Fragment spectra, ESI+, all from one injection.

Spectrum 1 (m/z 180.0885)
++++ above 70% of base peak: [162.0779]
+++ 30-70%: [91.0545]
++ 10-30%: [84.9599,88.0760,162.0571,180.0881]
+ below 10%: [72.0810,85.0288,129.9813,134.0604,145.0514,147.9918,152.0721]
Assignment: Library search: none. Tentative formulas, best first: C7H10N5O+ (54% of fragment height). The first would be C7H9N5O as [M+H]+. Losses from the precursor: H2O to 162.0779. By mass alone: 162.0779 C7H8N5+, 88.0760 C4H10NO+. Elutes at 7.3 min.

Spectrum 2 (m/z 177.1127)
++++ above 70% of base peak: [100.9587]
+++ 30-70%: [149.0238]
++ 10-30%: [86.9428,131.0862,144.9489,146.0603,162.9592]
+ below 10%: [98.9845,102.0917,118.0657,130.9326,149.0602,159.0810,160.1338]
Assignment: The ion is C8H17O4+. A better scan would help confirm this. Much of the strong signal is not assigned to this ion. Elutes at 7.4 min.

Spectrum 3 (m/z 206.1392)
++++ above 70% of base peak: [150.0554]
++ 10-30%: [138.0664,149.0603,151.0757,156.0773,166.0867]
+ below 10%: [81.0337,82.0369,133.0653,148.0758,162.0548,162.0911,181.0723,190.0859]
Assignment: Best ion formula, uncertain: C9H20NO4+. The call may need more than this one scan. Much of the strong signal is not assigned to this ion. Elutes at 7.5 min.

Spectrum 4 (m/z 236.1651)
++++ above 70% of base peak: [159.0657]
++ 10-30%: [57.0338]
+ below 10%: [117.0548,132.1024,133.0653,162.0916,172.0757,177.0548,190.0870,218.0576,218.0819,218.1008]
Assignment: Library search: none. Formula: undetermined. By mass alone: 57.0338 C3H5O+. Elutes at 7.6 min.

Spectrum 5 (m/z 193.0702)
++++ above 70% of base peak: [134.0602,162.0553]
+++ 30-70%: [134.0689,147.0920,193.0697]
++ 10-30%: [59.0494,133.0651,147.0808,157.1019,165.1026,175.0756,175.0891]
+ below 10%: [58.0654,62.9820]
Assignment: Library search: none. Formula: undetermined. By mass alone: 59.0494 C3H7O+, 58.0654 C3H8N+. Elutes at 7.4 min.

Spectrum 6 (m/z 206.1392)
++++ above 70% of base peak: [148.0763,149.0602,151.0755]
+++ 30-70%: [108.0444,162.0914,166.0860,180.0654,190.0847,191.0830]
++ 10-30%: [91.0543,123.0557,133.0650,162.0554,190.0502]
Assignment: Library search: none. Formula: undetermined. Elutes at 7.4 min.

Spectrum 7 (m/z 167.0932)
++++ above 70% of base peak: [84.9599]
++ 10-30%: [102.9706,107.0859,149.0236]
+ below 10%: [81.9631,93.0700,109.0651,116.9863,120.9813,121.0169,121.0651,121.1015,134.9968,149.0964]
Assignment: Best ion formula, uncertain: C7H11N4O+. The call may need more than this one scan. Much of the strong signal is not assigned to this ion. Elutes at 7.4 min.

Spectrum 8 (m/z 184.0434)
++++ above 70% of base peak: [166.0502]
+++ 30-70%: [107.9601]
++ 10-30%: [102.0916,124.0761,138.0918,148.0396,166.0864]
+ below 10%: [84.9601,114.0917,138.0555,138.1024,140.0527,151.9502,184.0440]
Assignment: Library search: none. Formula: undetermined. By mass alone: 124.0761 C7H10NO+. Elutes at 7.3 min.

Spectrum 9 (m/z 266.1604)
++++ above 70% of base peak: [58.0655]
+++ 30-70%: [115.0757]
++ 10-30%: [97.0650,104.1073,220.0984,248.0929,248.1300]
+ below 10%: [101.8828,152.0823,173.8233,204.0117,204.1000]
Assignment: Best ion formula, uncertain: C11H24NO6+. The call may need more than this one scan. Estimated probability 0.63. Elutes at 7.5 min.
Peak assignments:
  115.0757 C6H11O2+
  97.0650 C6H9O+

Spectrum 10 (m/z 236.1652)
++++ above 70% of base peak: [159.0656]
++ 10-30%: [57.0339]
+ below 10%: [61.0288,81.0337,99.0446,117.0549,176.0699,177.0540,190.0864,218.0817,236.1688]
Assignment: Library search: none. Formula: undetermined. By mass alone: 57.0339 C3H5O+. Elutes at 7.4 min.

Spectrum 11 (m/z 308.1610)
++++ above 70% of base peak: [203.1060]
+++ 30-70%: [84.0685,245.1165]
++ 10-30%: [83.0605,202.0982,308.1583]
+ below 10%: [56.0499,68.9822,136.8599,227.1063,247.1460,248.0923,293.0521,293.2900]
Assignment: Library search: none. Tentative formulas, best first: C15H22N3O4+ (79% of fragment height). The first would be C15H21N3O4 as [M+H]+. Under C15H22N3O4+: main product ions: 202.0982 C11H12N3O+, 83.0605 C4H7N2+, 56.0499 C3H6N+. Elutes at 7.5 min.

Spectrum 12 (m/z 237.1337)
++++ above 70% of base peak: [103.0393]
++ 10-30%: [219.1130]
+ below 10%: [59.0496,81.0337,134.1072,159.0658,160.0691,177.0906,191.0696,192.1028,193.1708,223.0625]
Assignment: Likely formula C10H20O6 ([M+H]+, ion C10H21O6+). Estimated probability 0.80. Elutes at 7.3 min.
Peak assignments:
  103.0393 C4H7O3+
  59.0496 C3H7O+

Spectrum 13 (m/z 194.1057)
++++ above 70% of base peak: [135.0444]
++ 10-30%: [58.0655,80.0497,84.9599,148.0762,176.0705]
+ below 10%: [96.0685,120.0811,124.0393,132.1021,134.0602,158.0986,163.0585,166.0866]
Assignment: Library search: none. Formula: undetermined. By mass alone: 134.0602 C8H8NO+, 124.0393 C6H6NO2+, 120.0811 C8H10N+, 58.0655 C3H8N+. Elutes at 7.5 min.

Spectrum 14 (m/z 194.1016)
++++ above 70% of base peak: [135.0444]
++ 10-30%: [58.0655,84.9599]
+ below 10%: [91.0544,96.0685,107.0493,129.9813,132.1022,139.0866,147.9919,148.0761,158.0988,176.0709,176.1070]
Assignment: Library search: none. Formula: undetermined. By mass alone: 132.1022 C6H14NO2+, 91.0544 C7H7+, 58.0655 C3H8N+. Elutes at 7.3 min.

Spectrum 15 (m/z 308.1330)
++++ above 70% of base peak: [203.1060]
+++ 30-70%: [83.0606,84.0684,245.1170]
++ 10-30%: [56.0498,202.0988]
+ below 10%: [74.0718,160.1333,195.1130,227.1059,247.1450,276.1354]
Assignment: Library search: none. Formula: undetermined. By mass alone: 83.0606 C4H7N2+, 56.0498 C3H6N+. Elutes at 7.6 min.

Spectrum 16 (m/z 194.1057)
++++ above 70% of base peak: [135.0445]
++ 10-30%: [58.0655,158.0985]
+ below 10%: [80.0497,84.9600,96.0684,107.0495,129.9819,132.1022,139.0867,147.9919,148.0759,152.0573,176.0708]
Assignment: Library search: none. Formula: undetermined. By mass alone: 148.0759 C9H10NO+, 139.0867 C7H11N2O+, 58.0655 C3H8N+. Elutes at 7.6 min.

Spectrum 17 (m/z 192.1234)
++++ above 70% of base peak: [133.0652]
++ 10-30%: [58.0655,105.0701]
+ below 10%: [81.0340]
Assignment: Best ion formula, uncertain: C8H18NO4+. The call may need more than this one scan. Elutes at 7.4 min.

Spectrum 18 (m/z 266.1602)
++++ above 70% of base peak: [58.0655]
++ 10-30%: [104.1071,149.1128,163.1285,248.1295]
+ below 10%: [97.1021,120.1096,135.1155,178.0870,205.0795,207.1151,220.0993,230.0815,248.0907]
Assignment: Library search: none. Tentative formulas, best first: C11H24NO6+ (32% of fragment height). Losses from the precursor: C6H10O5 to 104.1071. By mass alone: 104.1071 C5H14NO+, 58.0655 C3H8N+. Elutes at 7.4 min.

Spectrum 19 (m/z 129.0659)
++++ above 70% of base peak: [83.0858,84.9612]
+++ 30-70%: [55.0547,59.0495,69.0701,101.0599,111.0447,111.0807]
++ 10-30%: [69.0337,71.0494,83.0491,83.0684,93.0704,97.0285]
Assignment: The ion is C5H9N2O2+. Elutes at 7.3 min.

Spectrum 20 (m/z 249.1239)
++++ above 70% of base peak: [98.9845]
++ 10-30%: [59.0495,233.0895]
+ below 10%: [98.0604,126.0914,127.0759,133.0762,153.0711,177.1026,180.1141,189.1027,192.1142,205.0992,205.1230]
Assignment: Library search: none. Formula: undetermined. By mass alone: 98.0604 C5H8NO+, 59.0495 C3H7O+. Elutes at 7.6 min.

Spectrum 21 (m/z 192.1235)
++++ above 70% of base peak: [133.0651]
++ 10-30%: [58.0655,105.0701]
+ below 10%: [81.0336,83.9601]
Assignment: Best ion formula, uncertain: C8H18NO4+. The call may need more than this one scan. Elutes at 7.3 min.

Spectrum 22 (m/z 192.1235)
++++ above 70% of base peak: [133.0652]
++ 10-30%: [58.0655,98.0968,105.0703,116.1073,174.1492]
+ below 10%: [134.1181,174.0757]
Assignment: Best ion formula, uncertain: C8H18NO4+. The call may need more than this one scan. Elutes at 7.6 min.

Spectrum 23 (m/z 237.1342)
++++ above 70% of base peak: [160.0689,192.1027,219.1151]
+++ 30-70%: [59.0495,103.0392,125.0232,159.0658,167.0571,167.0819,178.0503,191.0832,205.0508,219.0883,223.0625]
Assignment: Best ion formula, uncertain: C10H21O6+. A better scan would help confirm this. Elutes at 7.5 min.

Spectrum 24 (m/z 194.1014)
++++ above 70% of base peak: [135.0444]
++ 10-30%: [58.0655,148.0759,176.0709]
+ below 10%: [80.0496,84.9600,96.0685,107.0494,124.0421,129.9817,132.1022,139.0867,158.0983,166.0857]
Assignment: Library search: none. Formula: undetermined. By mass alone: 132.1022 C6H14NO2+, 58.0655 C3H8N+. Elutes at 7.6 min.

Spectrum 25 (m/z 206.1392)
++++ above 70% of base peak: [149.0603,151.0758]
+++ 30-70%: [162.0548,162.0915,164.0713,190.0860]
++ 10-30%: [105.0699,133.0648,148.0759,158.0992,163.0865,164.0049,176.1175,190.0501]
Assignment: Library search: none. Formula: undetermined. Elutes at 7.3 min.

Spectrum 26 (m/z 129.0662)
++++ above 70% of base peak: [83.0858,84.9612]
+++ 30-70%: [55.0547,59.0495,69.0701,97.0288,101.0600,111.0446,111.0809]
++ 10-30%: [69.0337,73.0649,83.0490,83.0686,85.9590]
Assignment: The ion is C5H9N2O2+. Elutes at 7.4 min.

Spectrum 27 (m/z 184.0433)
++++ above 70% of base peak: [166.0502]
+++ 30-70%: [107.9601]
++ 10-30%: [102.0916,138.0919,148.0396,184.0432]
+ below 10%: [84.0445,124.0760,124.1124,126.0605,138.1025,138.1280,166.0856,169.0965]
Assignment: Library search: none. Formula: undetermined. By mass alone: 124.0760 C7H10NO+, 84.0445 C4H6NO+. Elutes at 7.5 min.

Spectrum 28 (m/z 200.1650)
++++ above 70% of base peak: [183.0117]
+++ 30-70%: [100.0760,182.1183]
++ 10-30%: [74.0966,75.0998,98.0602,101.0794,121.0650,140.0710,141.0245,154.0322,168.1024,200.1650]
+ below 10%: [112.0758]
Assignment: Best ion formula, uncertain: C11H22NO2+. A better scan would help confirm this. Elutes at 7.3 min.

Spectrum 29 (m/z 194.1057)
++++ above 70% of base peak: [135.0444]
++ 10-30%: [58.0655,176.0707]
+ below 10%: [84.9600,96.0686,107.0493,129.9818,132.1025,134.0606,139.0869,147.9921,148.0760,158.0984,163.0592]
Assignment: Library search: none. Formula: undetermined. By mass alone: 58.0655 C3H8N+. Elutes at 7.5 min.

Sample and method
MS platform: Q Exactive
Preparation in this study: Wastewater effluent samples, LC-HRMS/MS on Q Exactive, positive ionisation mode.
Material: wastewater effluent
Method: positive mode LC-MS/MS Q Exactive
Study: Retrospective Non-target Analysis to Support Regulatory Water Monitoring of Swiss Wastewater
Keywords: wastewater, wastewater effluent
Repository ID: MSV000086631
